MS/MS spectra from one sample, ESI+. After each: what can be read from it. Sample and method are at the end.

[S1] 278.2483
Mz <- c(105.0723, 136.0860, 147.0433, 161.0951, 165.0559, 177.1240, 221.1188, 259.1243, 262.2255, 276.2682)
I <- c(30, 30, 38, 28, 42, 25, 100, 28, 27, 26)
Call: Best ion formula, uncertain: C18H32NO+. Some main peaks are unassigned, so the spectrum may be mixed. Elutes at 432 s.

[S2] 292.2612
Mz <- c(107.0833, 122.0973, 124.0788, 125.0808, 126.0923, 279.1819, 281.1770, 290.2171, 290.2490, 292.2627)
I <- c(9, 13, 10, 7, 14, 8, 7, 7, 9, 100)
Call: Best ion formula, uncertain: C19H34NO+. This scan alone may not settle the call. Elutes at 486 s.

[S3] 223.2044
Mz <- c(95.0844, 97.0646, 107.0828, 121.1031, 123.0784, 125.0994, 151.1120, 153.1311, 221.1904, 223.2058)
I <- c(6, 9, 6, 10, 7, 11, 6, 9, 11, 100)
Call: The ion is C15H27O+. Elutes at 535 s.

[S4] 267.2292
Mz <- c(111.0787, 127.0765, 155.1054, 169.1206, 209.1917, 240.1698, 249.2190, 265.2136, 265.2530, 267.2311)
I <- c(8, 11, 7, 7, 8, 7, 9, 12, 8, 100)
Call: The ion is C17H31O2+. This scan alone may not settle the call. Elutes at 540 s.

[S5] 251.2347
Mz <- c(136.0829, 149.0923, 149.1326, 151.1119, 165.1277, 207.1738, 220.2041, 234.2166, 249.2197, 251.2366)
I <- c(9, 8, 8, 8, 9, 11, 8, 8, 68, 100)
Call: The ion is C17H31O+. This scan alone may not settle the call. Elutes at 543 s.

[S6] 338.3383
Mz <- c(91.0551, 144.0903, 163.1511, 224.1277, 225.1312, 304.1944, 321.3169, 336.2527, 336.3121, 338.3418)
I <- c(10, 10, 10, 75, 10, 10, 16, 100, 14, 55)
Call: By mass alone: 91.0551 C7H7+. No formula scored well. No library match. Elutes at 544 s.

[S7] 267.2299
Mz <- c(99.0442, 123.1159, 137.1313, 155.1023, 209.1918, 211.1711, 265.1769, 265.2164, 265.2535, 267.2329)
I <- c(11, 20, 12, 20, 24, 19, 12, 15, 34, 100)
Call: Best ion formula, uncertain: C17H31O2+. This scan alone may not settle the call. Elutes at 562 s.

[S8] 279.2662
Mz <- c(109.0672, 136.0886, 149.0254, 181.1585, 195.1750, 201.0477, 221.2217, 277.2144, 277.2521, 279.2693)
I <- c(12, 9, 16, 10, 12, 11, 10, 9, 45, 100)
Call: Best ion formula, uncertain: C19H35O+. This scan alone may not settle the call. Elutes at 597 s.

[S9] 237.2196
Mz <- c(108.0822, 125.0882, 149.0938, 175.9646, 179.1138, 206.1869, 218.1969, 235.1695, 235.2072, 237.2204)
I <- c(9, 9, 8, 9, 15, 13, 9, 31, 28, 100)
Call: Best ion formula, uncertain: C16H29O+. This scan alone may not settle the call. Elutes at 601 s.

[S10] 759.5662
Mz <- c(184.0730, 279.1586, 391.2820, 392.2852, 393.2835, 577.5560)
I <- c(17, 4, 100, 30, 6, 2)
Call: Best ion formula, uncertain: C44H80NaO8+. Elutes at 632 s.
Annotated peaks: m/z 393.2835 C20H41O7+
Chance of each structure for C22H40O4 [2M+Na]+: dioctyl hex-3-enedioate, CCCCCCCCOC(=O)CC=CCC(=O)OCCCCCCCC 0.10 | dioctyl (Z)-2,3-dimethylbut-2-enedioate, CCCCCCCCOC(=O)C(C)=C(C)C(=O)OCCCCCCCC 0.05 | CCCCC(CC)COC(=O)CC=CCC(=O)OCC(CC)CCCC (in silico) 0.03 | none of these 0.82

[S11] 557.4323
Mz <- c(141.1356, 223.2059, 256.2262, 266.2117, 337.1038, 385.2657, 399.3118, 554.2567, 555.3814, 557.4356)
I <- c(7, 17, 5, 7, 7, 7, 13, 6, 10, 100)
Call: [M]+ of C34H57N2O4; best candidate, uncertain: Vecuronium, CC(=O)OC1CC2CCC3C(CCC4(C)C3CC([N+]3(C)CCCCC3)C4OC(C)=O)C2(C)CC1N1CCCCC1. Elutes at 644 s.
Annotated peaks: m/z 557.4356 C34H57N2O4+ precursor | m/z 266.2117 C16H28NO2+ | m/z 256.2262 C15H30NO2+ | m/z 223.2059 C15H27O+

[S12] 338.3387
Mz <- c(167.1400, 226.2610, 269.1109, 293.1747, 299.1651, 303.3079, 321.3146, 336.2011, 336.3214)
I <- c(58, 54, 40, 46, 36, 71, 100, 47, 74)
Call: Best ion formula, uncertain: C22H44NO+. This scan alone may not settle the call. Elutes at 650 s.

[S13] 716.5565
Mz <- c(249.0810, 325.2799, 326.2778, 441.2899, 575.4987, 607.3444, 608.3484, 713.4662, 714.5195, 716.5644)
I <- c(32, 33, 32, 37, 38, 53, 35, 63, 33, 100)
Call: Best ion formula, uncertain: C40H79NO7P+. This scan alone may not settle the call. Some main peaks are unassigned, so the spectrum may be mixed. Elutes at 653 s.

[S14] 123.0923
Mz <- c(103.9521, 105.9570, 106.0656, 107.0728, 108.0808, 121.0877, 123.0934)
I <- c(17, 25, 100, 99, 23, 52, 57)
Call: Best ion formula, uncertain: C7H11N2+. Elutes at 704 s.
Annotated peaks: m/z 106.0656 C7H8N+ (NH3 lost)

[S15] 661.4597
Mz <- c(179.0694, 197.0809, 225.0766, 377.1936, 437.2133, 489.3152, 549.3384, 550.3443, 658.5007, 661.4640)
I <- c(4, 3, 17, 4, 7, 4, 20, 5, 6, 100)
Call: Best ion formula, uncertain: C37H66NaO8+. Elutes at 706 s.
Annotated peaks: m/z 661.4640 C37H66NaO8+ precursor | m/z 549.3384 C29H50NaO8+ (C8H16 lost) | m/z 437.2133 C21H34NaO8+ | m/z 377.1936 C19H30NaO6+ | m/z 225.0766 C11H13O5+ | m/z 197.0809 C10H13O4+

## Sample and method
Organism: Tunicata
Instrument: Bruker Maxis qTOF
Preparation in this study: Tunicate extracts analysed on a Bruker Maxis qTOF mass spectrometer.
Material: tunicate extract
Method: Bruker Maxis qTOF
Setting: South Africa marine collection
Study: South African Tunicate Collection
Keywords: Tunicates
